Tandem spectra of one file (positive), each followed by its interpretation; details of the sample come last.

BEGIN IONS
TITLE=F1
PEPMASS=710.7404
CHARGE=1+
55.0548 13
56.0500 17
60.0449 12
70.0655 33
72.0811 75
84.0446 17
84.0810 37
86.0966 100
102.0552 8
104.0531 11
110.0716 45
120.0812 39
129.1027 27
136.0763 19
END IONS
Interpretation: Small ions: 136.0763 C8H10NO+, 129.1027 C6H13N2O+, 120.0812 C8H10N+, 110.0716 C5H8N3+, 102.0552 C4H8NO2+, 86.0966 C5H12N+, 84.0810 C5H10N+, 84.0446 C4H6NO+, 72.0811 C4H10N+, 70.0655 C4H8N+, 60.0449 C2H6NO+, 56.0500 C3H6N+, 55.0548 C4H7+. Commonly read as 136.0763 (tyrosine immonium), 120.0812 (phenylalanine immonium), 110.0716 (histidine immonium), though other structures fit. It comes off at 4.6 min.

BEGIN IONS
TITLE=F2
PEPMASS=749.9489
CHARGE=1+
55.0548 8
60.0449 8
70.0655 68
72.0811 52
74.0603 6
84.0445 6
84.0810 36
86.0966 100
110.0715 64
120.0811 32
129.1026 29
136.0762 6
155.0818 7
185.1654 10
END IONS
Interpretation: Small ions: 155.0818 C7H11N2O2+, 136.0762 C8H10NO+, 129.1026 C6H13N2O+, 120.0811 C8H10N+, 110.0715 C5H8N3+, 86.0966 C5H12N+, 84.0810 C5H10N+, 84.0445 C4H6NO+, 74.0603 C3H8NO+, 72.0811 C4H10N+, 70.0655 C4H8N+, 60.0449 C2H6NO+, 55.0548 C4H7+. Commonly read as 120.0811 (phenylalanine immonium), 110.0715 (histidine immonium), 86.0966 (leucine or isoleucine immonium), though other structures fit. It comes off at 3.7 min.

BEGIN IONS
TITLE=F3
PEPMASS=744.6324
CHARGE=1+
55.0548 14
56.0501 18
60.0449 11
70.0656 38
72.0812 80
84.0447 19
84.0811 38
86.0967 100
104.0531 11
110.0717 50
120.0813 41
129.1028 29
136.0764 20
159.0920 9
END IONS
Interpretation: Small ions: 159.0920 C10H11N2+, 136.0764 C8H10NO+, 129.1028 C6H13N2O+, 120.0813 C8H10N+, 110.0717 C5H8N3+, 86.0967 C5H12N+, 84.0811 C5H10N+, 84.0447 C4H6NO+, 72.0812 C4H10N+, 70.0656 C4H8N+, 60.0449 C2H6NO+, 56.0501 C3H6N+, 55.0548 C4H7+. Commonly read as 136.0764 (tyrosine immonium), 120.0813 (phenylalanine immonium), 110.0717 (histidine immonium), though other structures fit. It comes off at 4.1 min.

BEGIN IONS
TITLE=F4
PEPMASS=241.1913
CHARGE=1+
60.0449 5 C2H6NO+
80.9480 10
81.0701 5 C6H9+
86.0967 5 C5H12N+
95.0857 6 C7H11+
109.0652 5 C7H9O+
127.0505 11 C5H7N2O2+
131.9748 19
137.0966 40 C9H13O+
154.1230 100 C9H16NO+
155.1263 11
159.9695 37
177.9800 28
196.1341 76 C11H18NO2+
END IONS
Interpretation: Tentative composition C13H25N2O2+. It comes off at 2.3 min.

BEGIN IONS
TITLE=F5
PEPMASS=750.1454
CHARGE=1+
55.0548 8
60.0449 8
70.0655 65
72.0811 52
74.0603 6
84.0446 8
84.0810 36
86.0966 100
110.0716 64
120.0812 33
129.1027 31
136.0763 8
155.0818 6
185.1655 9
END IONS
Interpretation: Small ions: 155.0818 C7H11N2O2+, 136.0763 C8H10NO+, 129.1027 C6H13N2O+, 120.0812 C8H10N+, 110.0716 C5H8N3+, 86.0966 C5H12N+, 84.0810 C5H10N+, 84.0446 C4H6NO+, 74.0603 C3H8NO+, 72.0811 C4H10N+, 70.0655 C4H8N+, 60.0449 C2H6NO+, 55.0548 C4H7+. Commonly read as 120.0812 (phenylalanine immonium), 110.0716 (histidine immonium), 86.0966 (leucine or isoleucine immonium), though other structures fit. It comes off at 3.8 min.

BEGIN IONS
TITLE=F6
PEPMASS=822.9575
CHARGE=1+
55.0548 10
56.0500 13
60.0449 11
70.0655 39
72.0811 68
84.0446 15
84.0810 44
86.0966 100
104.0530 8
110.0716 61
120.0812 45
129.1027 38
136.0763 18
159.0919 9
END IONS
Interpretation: Small ions: 159.0919 C10H11N2+, 136.0763 C8H10NO+, 129.1027 C6H13N2O+, 120.0812 C8H10N+, 110.0716 C5H8N3+, 86.0966 C5H12N+, 84.0810 C5H10N+, 84.0446 C4H6NO+, 72.0811 C4H10N+, 70.0655 C4H8N+, 60.0449 C2H6NO+, 56.0500 C3H6N+, 55.0548 C4H7+. Commonly read as 136.0763 (tyrosine immonium), 120.0812 (phenylalanine immonium), 110.0716 (histidine immonium), though other structures fit. It comes off at 4.5 min.

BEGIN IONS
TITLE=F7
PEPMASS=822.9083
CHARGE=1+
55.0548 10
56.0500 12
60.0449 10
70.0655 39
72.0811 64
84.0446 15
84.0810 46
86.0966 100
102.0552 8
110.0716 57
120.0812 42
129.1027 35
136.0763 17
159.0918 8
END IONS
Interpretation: Small ions: 159.0918 C10H11N2+, 136.0763 C8H10NO+, 129.1027 C6H13N2O+, 120.0812 C8H10N+, 110.0716 C5H8N3+, 102.0552 C4H8NO2+, 86.0966 C5H12N+, 84.0810 C5H10N+, 84.0446 C4H6NO+, 72.0811 C4H10N+, 70.0655 C4H8N+, 60.0449 C2H6NO+, 56.0500 C3H6N+, 55.0548 C4H7+. Commonly read as 136.0763 (tyrosine immonium), 120.0812 (phenylalanine immonium), 110.0716 (histidine immonium), though other structures fit. It comes off at 4.1 min.

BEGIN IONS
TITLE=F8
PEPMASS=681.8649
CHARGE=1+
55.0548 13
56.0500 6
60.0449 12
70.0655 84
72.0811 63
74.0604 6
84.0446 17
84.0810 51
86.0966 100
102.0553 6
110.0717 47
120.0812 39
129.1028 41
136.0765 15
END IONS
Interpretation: Small ions: 136.0765 C8H10NO+, 129.1028 C6H13N2O+, 120.0812 C8H10N+, 110.0717 C5H8N3+, 102.0553 C4H8NO2+, 86.0966 C5H12N+, 84.0810 C5H10N+, 84.0446 C4H6NO+, 74.0604 C3H8NO+, 72.0811 C4H10N+, 70.0655 C4H8N+, 60.0449 C2H6NO+, 56.0500 C3H6N+, 55.0548 C4H7+. Commonly read as 136.0765 (tyrosine immonium), 120.0812 (phenylalanine immonium), 110.0717 (histidine immonium), though other structures fit. It comes off at 3.1 min.

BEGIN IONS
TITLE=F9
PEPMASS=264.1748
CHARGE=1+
70.0655 15 C4H8N+
91.0544 89 C7H7+ benzyl/tropylium
92.0578 6
105.0702 71 C8H9+
117.0703 59 C9H9+
129.0704 6 C10H9+
155.0859 22 C12H11+
179.0863 7 C14H11+
191.0862 31 C15H11+
205.1019 15 C16H13+ from *C=C1c2ccccc2CCc2ccccc21
218.1094 16 C17H14+•
233.1329 100 C18H17+
234.1362 21
264.1751 99 C19H22N+ precursor
END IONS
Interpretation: Likely Nortriptyline, CNCCC=C1c2ccccc2CCc2ccccc21 (C19H21N, [M+H]+). Likely class: Dibenzocycloheptenes. It comes off at 3.6 min.
Ranked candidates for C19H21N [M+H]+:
Nortriptyline, CNCCC=C1c2ccccc2CCc2ccccc21, p=0.74
none of these, p=0.26

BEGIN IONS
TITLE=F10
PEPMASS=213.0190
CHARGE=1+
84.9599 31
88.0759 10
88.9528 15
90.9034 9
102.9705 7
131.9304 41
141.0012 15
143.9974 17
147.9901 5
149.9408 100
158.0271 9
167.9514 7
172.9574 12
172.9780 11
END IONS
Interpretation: Likely inorganic or metal-containing ion. It comes off at 1.8 min.

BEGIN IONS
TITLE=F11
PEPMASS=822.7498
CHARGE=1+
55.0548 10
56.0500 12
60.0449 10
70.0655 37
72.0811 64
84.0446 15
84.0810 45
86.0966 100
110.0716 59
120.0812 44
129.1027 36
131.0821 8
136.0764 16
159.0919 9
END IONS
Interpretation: Small ions: 159.0919 C10H11N2+, 136.0764 C8H10NO+, 131.0821 C5H11N2O2+, 129.1027 C6H13N2O+, 120.0812 C8H10N+, 110.0716 C5H8N3+, 86.0966 C5H12N+, 84.0810 C5H10N+, 84.0446 C4H6NO+, 72.0811 C4H10N+, 70.0655 C4H8N+, 60.0449 C2H6NO+, 56.0500 C3H6N+, 55.0548 C4H7+. Commonly read as 136.0764 (tyrosine immonium), 120.0812 (phenylalanine immonium), 110.0716 (histidine immonium), though other structures fit. It comes off at 4.4 min.

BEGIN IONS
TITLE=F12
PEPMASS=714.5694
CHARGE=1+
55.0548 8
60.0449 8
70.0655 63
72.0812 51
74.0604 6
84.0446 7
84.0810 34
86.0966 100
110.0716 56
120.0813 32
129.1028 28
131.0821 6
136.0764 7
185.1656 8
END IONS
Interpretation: Small ions: 136.0764 C8H10NO+, 131.0821 C5H11N2O2+, 129.1028 C6H13N2O+, 120.0813 C8H10N+, 110.0716 C5H8N3+, 86.0966 C5H12N+, 84.0810 C5H10N+, 84.0446 C4H6NO+, 74.0604 C3H8NO+, 72.0812 C4H10N+, 70.0655 C4H8N+, 60.0449 C2H6NO+, 55.0548 C4H7+. Commonly read as 120.0813 (phenylalanine immonium), 110.0716 (histidine immonium), 86.0966 (leucine or isoleucine immonium), though other structures fit. It comes off at 4.0 min.

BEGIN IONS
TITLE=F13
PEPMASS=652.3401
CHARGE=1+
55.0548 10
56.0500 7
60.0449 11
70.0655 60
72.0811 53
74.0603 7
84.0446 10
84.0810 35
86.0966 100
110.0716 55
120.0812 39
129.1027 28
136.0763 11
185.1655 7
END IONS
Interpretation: Small ions: 136.0763 C8H10NO+, 129.1027 C6H13N2O+, 120.0812 C8H10N+, 110.0716 C5H8N3+, 86.0966 C5H12N+, 84.0810 C5H10N+, 84.0446 C4H6NO+, 74.0603 C3H8NO+, 72.0811 C4H10N+, 70.0655 C4H8N+, 60.0449 C2H6NO+, 56.0500 C3H6N+, 55.0548 C4H7+. Commonly read as 120.0812 (phenylalanine immonium), 110.0716 (histidine immonium), 86.0966 (leucine or isoleucine immonium), though other structures fit. It comes off at 4.2 min.

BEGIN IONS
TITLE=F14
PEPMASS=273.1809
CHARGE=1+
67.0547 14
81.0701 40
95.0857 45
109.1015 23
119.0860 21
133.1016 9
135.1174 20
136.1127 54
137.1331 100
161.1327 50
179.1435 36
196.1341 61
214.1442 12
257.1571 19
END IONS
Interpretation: Formula candidates: C13H25N2O4+, score 0.53. If right, neutral C13H24N2O4, [M+H]+. If C13H25N2O4+: assigned ions: 214.1442 C11H20NO3+, 196.1341 C11H18NO2+, 179.1435 C12H19O+, 161.1327 C12H17+, 137.1331 C10H17+, 136.1127 C9H14N+, 135.1174 C10H15+, 133.1016 C10H13+, 119.0860 C9H11+, 109.1015 C8H13+, 95.0857 C7H11+, 81.0701 C6H9+, 67.0547 C5H7+. It comes off at 3.8 min.

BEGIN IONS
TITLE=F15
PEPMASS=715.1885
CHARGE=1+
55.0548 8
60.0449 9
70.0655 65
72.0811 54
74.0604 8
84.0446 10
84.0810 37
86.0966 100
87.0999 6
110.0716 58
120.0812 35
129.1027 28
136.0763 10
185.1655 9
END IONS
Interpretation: Small ions: 136.0763 C8H10NO+, 129.1027 C6H13N2O+, 120.0812 C8H10N+, 110.0716 C5H8N3+, 86.0966 C5H12N+, 84.0810 C5H10N+, 84.0446 C4H6NO+, 74.0604 C3H8NO+, 72.0811 C4H10N+, 70.0655 C4H8N+, 60.0449 C2H6NO+, 55.0548 C4H7+. Commonly read as 120.0812 (phenylalanine immonium), 110.0716 (histidine immonium), 86.0966 (leucine or isoleucine immonium), though other structures fit. It comes off at 4.2 min.

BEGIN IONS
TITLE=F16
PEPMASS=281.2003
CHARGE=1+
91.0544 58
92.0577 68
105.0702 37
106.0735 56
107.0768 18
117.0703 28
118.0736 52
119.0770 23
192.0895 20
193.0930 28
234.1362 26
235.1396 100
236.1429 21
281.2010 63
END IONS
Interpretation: Small ions: 117.0703 C9H9+, 105.0702 C8H9+, 91.0544 C7H7+. Commonly read as 91.0544 (benzyl or tropylium), though other structures fit. It comes off at 3.7 min.

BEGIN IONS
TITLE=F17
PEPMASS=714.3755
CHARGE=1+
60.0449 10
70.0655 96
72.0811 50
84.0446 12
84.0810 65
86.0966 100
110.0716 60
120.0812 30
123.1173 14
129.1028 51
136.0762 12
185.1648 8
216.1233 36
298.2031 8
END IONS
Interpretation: Small ions: 136.0762 C8H10NO+, 129.1028 C6H13N2O+, 123.1173 C9H15+, 120.0812 C8H10N+, 110.0716 C5H8N3+, 86.0966 C5H12N+, 84.0810 C5H10N+, 84.0446 C4H6NO+, 72.0811 C4H10N+, 70.0655 C4H8N+, 60.0449 C2H6NO+. Commonly read as 120.0812 (phenylalanine immonium), 110.0716 (histidine immonium), 86.0966 (leucine or isoleucine immonium), though other structures fit. Formula candidates: C41H52N3O8+, score 0.09. It comes off at 2.6 min.

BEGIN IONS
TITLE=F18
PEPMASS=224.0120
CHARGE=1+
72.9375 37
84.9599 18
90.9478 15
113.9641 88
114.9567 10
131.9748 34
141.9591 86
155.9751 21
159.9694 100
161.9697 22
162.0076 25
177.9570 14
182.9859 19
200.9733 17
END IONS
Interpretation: Likely inorganic or metal-containing ion. It comes off at 3.1 min.

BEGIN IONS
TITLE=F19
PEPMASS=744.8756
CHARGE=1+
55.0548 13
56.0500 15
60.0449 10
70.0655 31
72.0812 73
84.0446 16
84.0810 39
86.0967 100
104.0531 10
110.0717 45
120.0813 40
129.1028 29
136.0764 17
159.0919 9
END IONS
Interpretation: Small ions: 159.0919 C10H11N2+, 136.0764 C8H10NO+, 129.1028 C6H13N2O+, 120.0813 C8H10N+, 110.0717 C5H8N3+, 86.0967 C5H12N+, 84.0810 C5H10N+, 84.0446 C4H6NO+, 72.0812 C4H10N+, 70.0655 C4H8N+, 60.0449 C2H6NO+, 56.0500 C3H6N+, 55.0548 C4H7+. Commonly read as 136.0764 (tyrosine immonium), 120.0813 (phenylalanine immonium), 110.0717 (histidine immonium), though other structures fit. It comes off at 4.7 min.

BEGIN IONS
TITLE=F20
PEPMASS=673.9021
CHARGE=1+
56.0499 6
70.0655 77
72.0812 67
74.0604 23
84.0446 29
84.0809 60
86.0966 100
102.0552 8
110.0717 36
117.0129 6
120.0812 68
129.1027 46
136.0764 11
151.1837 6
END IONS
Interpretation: Small ions: 136.0764 C8H10NO+, 129.1027 C6H13N2O+, 120.0812 C8H10N+, 110.0717 C5H8N3+, 102.0552 C4H8NO2+, 86.0966 C5H12N+, 84.0809 C5H10N+, 84.0446 C4H6NO+, 74.0604 C3H8NO+, 72.0812 C4H10N+, 70.0655 C4H8N+, 56.0499 C3H6N+. Commonly read as 120.0812 (phenylalanine immonium), 110.0717 (histidine immonium), 86.0966 (leucine or isoleucine immonium), though other structures fit. It comes off at 3.6 min.

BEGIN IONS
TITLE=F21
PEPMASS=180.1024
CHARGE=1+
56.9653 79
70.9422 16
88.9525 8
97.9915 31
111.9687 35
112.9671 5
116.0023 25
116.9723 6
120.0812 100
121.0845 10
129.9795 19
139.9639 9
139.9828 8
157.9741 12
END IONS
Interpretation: Methyl l-phenylalaninate, COC(=O)C(N)Cc1ccccc1; C10H13NO2, [M+H]+. No standard was run. Some main peaks are unassigned, so the spectrum may be mixed. It comes off at 1.4 min.

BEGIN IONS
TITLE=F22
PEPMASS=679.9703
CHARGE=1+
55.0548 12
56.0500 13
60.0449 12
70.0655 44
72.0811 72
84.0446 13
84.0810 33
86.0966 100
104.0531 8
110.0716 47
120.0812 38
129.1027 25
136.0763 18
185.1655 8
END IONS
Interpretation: Small ions: 136.0763 C8H10NO+, 129.1027 C6H13N2O+, 120.0812 C8H10N+, 110.0716 C5H8N3+, 86.0966 C5H12N+, 84.0810 C5H10N+, 84.0446 C4H6NO+, 72.0811 C4H10N+, 70.0655 C4H8N+, 60.0449 C2H6NO+, 56.0500 C3H6N+, 55.0548 C4H7+. Commonly read as 136.0763 (tyrosine immonium), 120.0812 (phenylalanine immonium), 110.0716 (histidine immonium), though other structures fit. It comes off at 3.9 min.

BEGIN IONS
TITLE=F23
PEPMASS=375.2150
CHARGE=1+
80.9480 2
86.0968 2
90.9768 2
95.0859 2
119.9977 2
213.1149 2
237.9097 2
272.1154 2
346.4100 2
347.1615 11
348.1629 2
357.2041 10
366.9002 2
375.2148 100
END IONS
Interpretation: Neutral losses: H2O to 357.2041. Small ions: 95.0859 C7H11+, 86.0968 C5H12N+. Commonly read as 86.0968 (leucine or isoleucine immonium), though other structures fit. It comes off at 4.0 min.

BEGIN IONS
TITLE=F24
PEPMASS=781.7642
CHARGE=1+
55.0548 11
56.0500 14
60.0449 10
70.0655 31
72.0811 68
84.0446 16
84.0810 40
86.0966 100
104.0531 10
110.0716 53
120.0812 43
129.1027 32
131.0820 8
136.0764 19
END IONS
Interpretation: Small ions: 136.0764 C8H10NO+, 131.0820 C5H11N2O2+, 129.1027 C6H13N2O+, 120.0812 C8H10N+, 110.0716 C5H8N3+, 86.0966 C5H12N+, 84.0810 C5H10N+, 84.0446 C4H6NO+, 72.0811 C4H10N+, 70.0655 C4H8N+, 60.0449 C2H6NO+, 56.0500 C3H6N+, 55.0548 C4H7+. Commonly read as 136.0764 (tyrosine immonium), 120.0812 (phenylalanine immonium), 110.0716 (histidine immonium), though other structures fit. It comes off at 3.9 min.

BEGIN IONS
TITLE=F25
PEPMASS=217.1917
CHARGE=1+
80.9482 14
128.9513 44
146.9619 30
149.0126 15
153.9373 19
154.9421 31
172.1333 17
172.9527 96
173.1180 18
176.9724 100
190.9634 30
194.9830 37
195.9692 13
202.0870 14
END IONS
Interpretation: Neutral losses: C2H7N to 172.1333. It comes off at 2.1 min.

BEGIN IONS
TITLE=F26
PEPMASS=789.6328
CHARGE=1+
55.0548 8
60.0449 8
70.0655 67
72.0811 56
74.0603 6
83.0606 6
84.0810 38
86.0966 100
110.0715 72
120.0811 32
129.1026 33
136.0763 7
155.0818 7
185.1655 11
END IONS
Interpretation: Small ions: 155.0818 C7H11N2O2+, 136.0763 C8H10NO+, 129.1026 C6H13N2O+, 120.0811 C8H10N+, 110.0715 C5H8N3+, 86.0966 C5H12N+, 84.0810 C5H10N+, 83.0606 C4H7N2+, 74.0603 C3H8NO+, 72.0811 C4H10N+, 70.0655 C4H8N+, 60.0449 C2H6NO+, 55.0548 C4H7+. Commonly read as 120.0811 (phenylalanine immonium), 110.0715 (histidine immonium), 86.0966 (leucine or isoleucine immonium), though other structures fit. It comes off at 3.7 min.

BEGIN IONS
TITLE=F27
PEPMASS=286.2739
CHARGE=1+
55.0548 5 C4H7+
56.0500 12 C3H6N+
57.0704 7 C4H9+
67.0546 7 C5H7+
69.0703 8 C5H9+
81.0702 7 C6H9+
83.0858 8 C6H11+
93.0701 7 C7H9+
95.0857 8 C7H11+
97.1014 5 C7H13+
238.2534 16 C16H32N+
250.2533 12 C17H32N+
268.2640 100 C17H34NO+
269.2673 22
END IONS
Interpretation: Ion C17H36NO2+, likely [M+H]+ of C17H35NO2; structure open. Likely class: Organooxygen compounds. It comes off at 4.8 min.

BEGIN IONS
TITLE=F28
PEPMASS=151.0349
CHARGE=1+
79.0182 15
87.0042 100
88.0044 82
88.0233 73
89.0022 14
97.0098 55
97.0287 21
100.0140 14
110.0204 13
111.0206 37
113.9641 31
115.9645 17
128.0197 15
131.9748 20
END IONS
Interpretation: Small ions: 97.0287 C5H5O2+. It comes off at 2.1 min.

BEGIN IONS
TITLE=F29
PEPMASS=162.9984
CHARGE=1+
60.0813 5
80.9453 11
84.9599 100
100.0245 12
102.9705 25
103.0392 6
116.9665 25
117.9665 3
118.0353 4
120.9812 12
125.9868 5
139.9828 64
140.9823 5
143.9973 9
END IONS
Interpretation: Likely inorganic or metal-containing ion. It comes off at 1.2 min.

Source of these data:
Sample origin: Mus musculus
Instrument: Q Exactive
Study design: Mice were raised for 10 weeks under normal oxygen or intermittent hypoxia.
Material: pulmonary artery
Project: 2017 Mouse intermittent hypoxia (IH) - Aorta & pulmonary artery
